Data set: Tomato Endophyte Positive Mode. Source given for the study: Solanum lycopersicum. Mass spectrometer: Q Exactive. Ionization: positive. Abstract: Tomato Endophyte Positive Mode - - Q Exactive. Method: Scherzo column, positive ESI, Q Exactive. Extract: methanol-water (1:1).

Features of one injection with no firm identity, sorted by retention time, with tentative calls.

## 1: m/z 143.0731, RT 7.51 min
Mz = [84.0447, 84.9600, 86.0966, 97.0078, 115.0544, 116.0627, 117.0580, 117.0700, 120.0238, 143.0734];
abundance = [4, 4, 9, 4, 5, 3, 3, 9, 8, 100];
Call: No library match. No formula scored well. Mass differences fit HCN to 116.0627. Small ions: 115.0544 C9H7+.

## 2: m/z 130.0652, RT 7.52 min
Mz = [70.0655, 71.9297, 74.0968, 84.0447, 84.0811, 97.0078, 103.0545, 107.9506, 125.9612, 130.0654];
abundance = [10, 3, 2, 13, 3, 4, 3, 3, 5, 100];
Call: Composition C9H8N+; not identified further. A better scan would help confirm this.

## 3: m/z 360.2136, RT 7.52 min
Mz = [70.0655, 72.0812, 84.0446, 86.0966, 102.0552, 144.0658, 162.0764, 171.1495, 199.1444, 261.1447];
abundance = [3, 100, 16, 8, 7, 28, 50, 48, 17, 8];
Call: [M+H]+ of C16H29N3O6; a weak lead is Val-Ile-Glu, CCC(C)C(NC(=O)C(N)C(C)C)C(=O)NC(CCC(=O)O)C(=O)O or something close to it.
Assigned peaks: 72.0812 C4H10N+ | 84.0446 C4H6NO+ | 86.0966 C5H12N+ | 102.0552 C4H8NO2+ | 144.0658 C6H10NO3+ | 162.0764 C6H12NO4+ | 171.1495 C9H19N2O+ | 199.1444 C10H19N2O2+ | 261.1447 C11H21N2O5+ (loss of C5H9NO)

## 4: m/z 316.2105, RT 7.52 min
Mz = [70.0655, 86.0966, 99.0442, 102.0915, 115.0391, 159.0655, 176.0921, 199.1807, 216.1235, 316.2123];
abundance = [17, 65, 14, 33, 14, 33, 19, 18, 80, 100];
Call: Best ion formula, uncertain: C16H30NO5+. A better scan would help confirm this.
Structure candidates for C16H29NO5 [M+H]+, most likely first: COC(=O)CCC(=O)OCCN1C(C)(C)CC(O)CC1(C)C (0.40) | CC1(C)CC(O)CC(C)(C)N1CCOC(=O)CCCC(=O)O (in silico) (0.03) | not listed (0.57)
Assigned peaks: 70.0655 C4H8N+ | 86.0966 C5H12N+ | 99.0442 C5H7O2+ | 102.0915 C5H12NO+ | 115.0391 C5H7O3+ | 159.0655 C7H11O4+ | 176.0921 C7H14NO4+ | 216.1235 C10H18NO4+ | 316.2123 precursor

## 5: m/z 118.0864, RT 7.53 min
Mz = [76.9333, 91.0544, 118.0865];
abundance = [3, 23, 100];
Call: Composition C5H12NO2+; not identified further. A better scan would help confirm this.

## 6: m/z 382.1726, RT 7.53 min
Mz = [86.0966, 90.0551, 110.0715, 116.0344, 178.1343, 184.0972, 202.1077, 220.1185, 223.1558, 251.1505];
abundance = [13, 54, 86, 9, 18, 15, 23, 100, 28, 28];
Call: [M+H]+ of C15H27NO10; a weak lead is CC(C)(COC1OC(CO)C(O)C(O)C1O)C(O)C(=O)NCCC(=O)O or something close to it. Class: Fatty Acyls.
Assigned peaks: 86.0966 C5H12N+ | 90.0551 C3H8NO2+ | 116.0344 C4H6NO3+ | 184.0972 C9H14NO3+ | 202.1077 C9H16NO4+ | 220.1185 C9H18NO5+ | 251.1505 C11H23O6+

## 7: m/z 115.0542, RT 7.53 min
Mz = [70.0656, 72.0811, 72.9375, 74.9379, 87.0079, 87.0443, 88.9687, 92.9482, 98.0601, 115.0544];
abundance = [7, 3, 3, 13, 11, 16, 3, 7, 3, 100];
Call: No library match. No formula scored well.

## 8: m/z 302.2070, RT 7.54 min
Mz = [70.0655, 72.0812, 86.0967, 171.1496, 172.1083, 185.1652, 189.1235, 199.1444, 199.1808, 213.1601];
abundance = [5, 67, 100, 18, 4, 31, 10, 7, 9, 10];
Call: [M+H]+ of C14H27N3O4; a weak lead is Ile-Val-Ala, CCC(C)C(N)C(=O)NC(C(=O)NC(C)C(=O)O)C(C)C or something close to it.
Structure candidates for C14H27N3O4 [M+H]+, most likely first: Ile-Val-Ala, CCC(C)C(N)C(=O)NC(C(=O)NC(C)C(=O)O)C(C)C (0.14) | Val-Ile-Ala, CCC(C)C(NC(=O)C(N)C(C)C)C(=O)NC(C)C(=O)O (0.04) | Leu-Val-Ala, CC(C)CC(N)C(=O)NC(C(=O)NC(C)C(=O)O)C(C)C (0.03) | not listed (0.79)
Assigned peaks: 70.0655 C4H8N+ | 72.0812 C4H10N+ | 86.0967 C5H12N+ | 171.1496 C9H19N2O+ | 172.1083 C7H14N3O2+ | 185.1652 C10H21N2O+ | 189.1235 C8H17N2O3+ | 199.1444 C10H19N2O2+ | 199.1808 C11H23N2O+ | 213.1601 C11H21N2O2+ (loss of C3H7NO2)

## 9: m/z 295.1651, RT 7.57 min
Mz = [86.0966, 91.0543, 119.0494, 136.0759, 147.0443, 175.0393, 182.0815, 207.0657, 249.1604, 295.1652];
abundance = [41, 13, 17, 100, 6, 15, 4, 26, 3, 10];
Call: Likely Ile-Tyr, CCC(C)C(N)C(=O)NC(Cc1ccc(O)cc1)C(=O)O or a close isomer (C15H22N2O4, [M+H]+). Class: Carboxylic acids and derivatives.
Structure candidates for C15H22N2O4 [M+H]+, most likely first: H-Leu-Tyr-OH, CC(C)CC(N)C(=O)NC(Cc1ccc(O)cc1)C(=O)O (0.30) | Ile-Tyr, CCC(C)C(N)C(=O)NC(Cc1ccc(O)cc1)C(=O)O (0.06) | H-Tyr-Leu-OH, CC(C)CC(NC(=O)C(N)Cc1ccc(O)cc1)C(=O)O (0.06) | not listed (0.58)
Assigned peaks: 86.0966 C5H12N+ | 91.0543 C7H7+ | 119.0494 C8H7O+ | 136.0759 C8H10NO+ | 147.0443 C9H7O2+ | 207.0657 C11H11O4+ (loss of C4H12N2) | 295.1652 precursor

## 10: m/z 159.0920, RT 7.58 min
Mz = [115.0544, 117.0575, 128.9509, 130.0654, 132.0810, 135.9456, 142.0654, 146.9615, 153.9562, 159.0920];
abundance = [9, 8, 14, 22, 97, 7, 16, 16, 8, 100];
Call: Ion C10H11N2+, likely [M+H]+ of C10H10N2; structure open. A better scan would help confirm this.
Structure candidates for C10H10N2 [M+H]+, most likely first: 1,5-Naphthalenediamine, Nc1cccc2c(N)cccc12 (0.24) | not listed (0.76)
Assigned peaks: 115.0544 C9H7+ (loss of CH4N2) | 130.0654 C9H8N+ (loss of CH3N) | 132.0810 C9H10N+ (loss of HCN) | 142.0654 C10H8N+ (loss of NH3) | 159.0920 precursor

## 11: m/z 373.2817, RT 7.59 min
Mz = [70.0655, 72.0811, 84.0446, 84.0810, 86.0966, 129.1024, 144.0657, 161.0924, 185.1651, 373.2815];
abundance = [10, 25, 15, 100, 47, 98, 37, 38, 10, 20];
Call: [M+H]+ of C18H36N4O4; a weak lead is Leu-Lys-Leu, CC(C)CC(N)C(=O)NC(CCCCN)C(=O)NC(CC(C)C)C(=O)O or something close to it.
Assigned peaks: 70.0655 C4H8N+ | 72.0811 C4H10N+ | 84.0446 C4H6NO+ | 84.0810 C5H10N+ | 86.0966 C5H12N+ | 129.1024 C6H13N2O+ | 144.0657 C6H10NO3+ | 161.0924 C6H13N2O3+ | 185.1651 C10H21N2O+ | 373.2815 precursor

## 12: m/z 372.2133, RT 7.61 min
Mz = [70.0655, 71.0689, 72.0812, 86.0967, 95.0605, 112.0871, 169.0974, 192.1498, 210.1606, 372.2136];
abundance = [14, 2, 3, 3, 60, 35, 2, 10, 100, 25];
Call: Ion C17H30N3O6+, likely [M+H]+ of C17H29N3O6; structure open.
Structure candidates for C17H29N3O6 [M+H]+, most likely first: CCCCCC(=O)NCCc1cncn1C1OC(CO)C(O)C(O)C1O (in silico) (0.13) | not listed (0.87)
Assigned peaks: 70.0655 C4H8N+ | 95.0605 C5H7N2+ | 112.0871 C5H10N3+ | 192.1498 C11H18N3+ | 210.1606 C11H20N3O+ | 372.2136 precursor

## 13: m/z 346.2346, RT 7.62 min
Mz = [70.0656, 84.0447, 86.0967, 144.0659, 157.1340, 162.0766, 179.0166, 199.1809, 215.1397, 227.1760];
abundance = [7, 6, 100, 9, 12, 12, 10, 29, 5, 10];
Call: Ion C16H32N3O5+, likely [M+H]+ of C16H31N3O5; structure open. A better scan would help confirm this.
Assigned peaks: 70.0656 C4H8N+ | 84.0447 C4H6NO+ | 86.0967 C5H12N+ | 144.0659 C6H10NO3+ | 157.1340 C8H17N2O+ | 162.0766 C6H12NO4+ | 199.1809 C11H23N2O+ | 215.1397 C10H19N2O3+ | 227.1760 C12H23N2O2+

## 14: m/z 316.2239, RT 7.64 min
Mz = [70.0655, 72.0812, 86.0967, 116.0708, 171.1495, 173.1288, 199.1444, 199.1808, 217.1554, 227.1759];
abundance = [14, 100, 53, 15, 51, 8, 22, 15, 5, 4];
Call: [M+H]+ of C15H29N3O4; a weak lead is CC(C)C(N)C(=O)NC(C(=O)NC(C(=O)O)C(C)C)C(C)C or something close to it. Class: Polypeptides.
Structure candidates for C15H29N3O4 [M+H]+, most likely first: CC(C)C(N)C(=O)NC(C(=O)NC(C(=O)O)C(C)C)C(C)C (0.70) | not listed (0.30)
Assigned peaks: 70.0655 C4H8N+ | 72.0812 C4H10N+ | 86.0967 C5H12N+ | 116.0708 C5H10NO2+ | 171.1495 C9H19N2O+ | 173.1288 C8H17N2O2+ | 199.1444 C10H19N2O2+ | 199.1808 C11H23N2O+ | 217.1554 C10H21N2O3+ (loss of C5H9NO) | 227.1759 C12H23N2O2+ (loss of C3H7NO2)

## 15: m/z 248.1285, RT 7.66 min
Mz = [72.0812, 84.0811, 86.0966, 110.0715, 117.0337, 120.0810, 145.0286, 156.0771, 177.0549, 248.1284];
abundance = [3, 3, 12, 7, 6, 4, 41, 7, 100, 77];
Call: [M+H]+ of C14H17NO3; best candidate, uncertain: COc1cc(C=CC(=O)N2CCCC2)ccc1O. Class: Cinnamic acids and derivatives.
Structure candidates for C14H17NO3 [M+H]+, most likely first: COc1cc(C=CC(=O)N2CCCC2)ccc1O (0.54) | not listed (0.46)
Assigned peaks: 86.0966 C5H12N+ | 117.0337 C8H5O+ | 120.0810 C8H10N+ | 145.0286 C9H5O2+ | 177.0549 C10H9O3+ (loss of C4H9N) | 248.1284 precursor
